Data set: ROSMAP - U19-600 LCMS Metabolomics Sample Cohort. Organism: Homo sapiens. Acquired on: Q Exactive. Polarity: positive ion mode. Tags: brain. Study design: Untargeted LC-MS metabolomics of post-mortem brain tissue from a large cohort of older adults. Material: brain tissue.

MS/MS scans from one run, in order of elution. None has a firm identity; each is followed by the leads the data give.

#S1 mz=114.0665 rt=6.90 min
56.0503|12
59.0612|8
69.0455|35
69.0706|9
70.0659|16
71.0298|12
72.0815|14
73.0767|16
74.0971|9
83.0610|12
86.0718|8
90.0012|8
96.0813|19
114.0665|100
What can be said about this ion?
Tentative composition C4H8N3O+. The call may need more than this one scan.

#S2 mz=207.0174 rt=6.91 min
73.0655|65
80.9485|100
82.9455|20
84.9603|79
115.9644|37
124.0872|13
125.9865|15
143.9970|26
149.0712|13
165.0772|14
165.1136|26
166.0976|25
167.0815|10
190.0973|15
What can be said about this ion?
Reads as inorganic or metal-containing ion. (p = 0.80)

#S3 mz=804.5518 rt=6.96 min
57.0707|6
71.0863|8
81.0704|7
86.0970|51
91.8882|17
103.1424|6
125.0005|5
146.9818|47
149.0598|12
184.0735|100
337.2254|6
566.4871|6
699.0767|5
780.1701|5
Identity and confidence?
Tentative composition C44H80NNaO8P+. (p = 0.88).
Peaks: m/z 57.0707 C4H9+; m/z 71.0863 C5H11+; m/z 81.0704 C6H9+; m/z 86.0970 C5H12N+; m/z 146.9818 C2H5NaO4P+; m/z 149.0598 C9H9O2+
